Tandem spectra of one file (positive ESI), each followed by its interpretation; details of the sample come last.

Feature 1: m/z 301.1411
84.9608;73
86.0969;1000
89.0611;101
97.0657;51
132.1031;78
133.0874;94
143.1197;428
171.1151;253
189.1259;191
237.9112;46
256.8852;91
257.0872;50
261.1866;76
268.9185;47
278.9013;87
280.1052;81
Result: Small ions: 132.1031 C6H14NO2+, 97.0657 C6H9O+, 86.0969 C5H12N+. Possible markers: 86.0969 (leucine or isoleucine immonium). RT = 2.2 min

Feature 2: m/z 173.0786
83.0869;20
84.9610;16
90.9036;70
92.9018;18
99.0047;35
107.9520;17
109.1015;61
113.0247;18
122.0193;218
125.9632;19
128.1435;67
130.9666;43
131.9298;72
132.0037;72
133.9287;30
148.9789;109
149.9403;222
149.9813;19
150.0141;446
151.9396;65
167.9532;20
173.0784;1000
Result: Ion formula probably C6H14NaO4+. This spectrum alone may not be enough to confirm it. RT = 2.2 min

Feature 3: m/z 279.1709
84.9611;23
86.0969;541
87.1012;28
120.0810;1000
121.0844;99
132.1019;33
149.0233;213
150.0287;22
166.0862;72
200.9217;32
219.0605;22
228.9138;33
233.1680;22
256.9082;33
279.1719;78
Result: Tentatively H-Leu-Phe-OH, CC(C)CC(N)C(=O)NC(Cc1ccccc1)C(=O)O or a related isomer (C15H22N2O3, [M+H]+). Likely class: Carboxylic acids and derivatives. Estimated probability 0.51. RT = 2.2 min.
Peaks:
m/z 279.1719 C15H23N2O3+ precursor
m/z 166.0862 C9H12NO2+
m/z 149.0233 C8H5O3+
m/z 120.0810 C8H10N+
m/z 86.0969 C5H12N+
Candidates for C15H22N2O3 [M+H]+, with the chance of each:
H-Leu-Phe-OH, CC(C)CC(N)C(=O)NC(Cc1ccccc1)C(=O)O (0.51)
H-Ile-Phe, CCC(C)C(N)C(=O)NC(Cc1ccccc1)C(=O)O (0.06)
other (0.43)

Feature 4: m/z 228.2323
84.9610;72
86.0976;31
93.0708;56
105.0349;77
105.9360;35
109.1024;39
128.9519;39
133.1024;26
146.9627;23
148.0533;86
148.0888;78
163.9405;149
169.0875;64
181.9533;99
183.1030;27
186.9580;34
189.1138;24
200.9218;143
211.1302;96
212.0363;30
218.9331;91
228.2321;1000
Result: Ion formula probably C14H30NO+. This spectrum alone may not be enough to confirm it. RT = 2.2 min

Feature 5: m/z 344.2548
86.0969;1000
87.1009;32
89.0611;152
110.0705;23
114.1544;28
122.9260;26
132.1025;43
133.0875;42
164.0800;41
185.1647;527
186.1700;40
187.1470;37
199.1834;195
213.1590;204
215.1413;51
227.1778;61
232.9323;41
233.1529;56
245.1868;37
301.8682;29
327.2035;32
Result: Tentatively Val-Leu-Ile, CCC(C)C(NC(=O)C(CC(C)C)NC(=O)C(N)C(C)C)C(=O)O or a related isomer (C17H33N3O4, [M+H]+). Likely class: Polypeptides. Estimated probability 0.51. RT = 2.3 min.
Peaks:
m/z 233.1529 C15H21O2+
m/z 213.1590 C11H21N2O2+
m/z 185.1647 C10H21N2O+
m/z 132.1025 C6H14NO2+
m/z 86.0969 C5H12N+

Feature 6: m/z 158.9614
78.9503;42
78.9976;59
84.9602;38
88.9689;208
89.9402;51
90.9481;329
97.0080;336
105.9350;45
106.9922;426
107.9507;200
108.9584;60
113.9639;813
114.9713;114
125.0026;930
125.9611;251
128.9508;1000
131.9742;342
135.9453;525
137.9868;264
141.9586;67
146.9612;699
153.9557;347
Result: Reads as inorganic or metal-containing ion. Estimated probability 0.80. RT = 2.3 min

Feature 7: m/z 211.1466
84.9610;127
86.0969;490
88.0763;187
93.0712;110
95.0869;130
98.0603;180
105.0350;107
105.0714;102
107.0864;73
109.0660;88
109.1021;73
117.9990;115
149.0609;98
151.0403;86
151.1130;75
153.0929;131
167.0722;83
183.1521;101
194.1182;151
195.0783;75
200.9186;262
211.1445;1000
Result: Ion formula probably C11H19N2O2+. RT = 2.2 min

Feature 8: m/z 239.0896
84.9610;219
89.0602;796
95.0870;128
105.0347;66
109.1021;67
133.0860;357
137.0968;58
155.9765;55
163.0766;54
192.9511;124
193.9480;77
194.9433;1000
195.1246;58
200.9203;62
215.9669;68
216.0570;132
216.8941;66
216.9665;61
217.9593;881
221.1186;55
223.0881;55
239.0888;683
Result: Small ions: 137.0968 C9H13O+, 109.1021 C8H13+, 89.0602 C4H9O2+. Possible markers: 89.0602 (polyethylene glycol unit). RT = 2.2 min

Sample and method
Organism listed for the study: Homo sapiens
MS platform: Q Exactive
Preparation in this study: Soil swab extracts analysed by LC-MS/MS on a Q Exactive; injection blanks and an extraction blank included.
Material: soil beneath corpse left hip
Health: post rupture
Time: 6 days since placement
Setting: pine forest
Treatment: corpse decomposition
Project: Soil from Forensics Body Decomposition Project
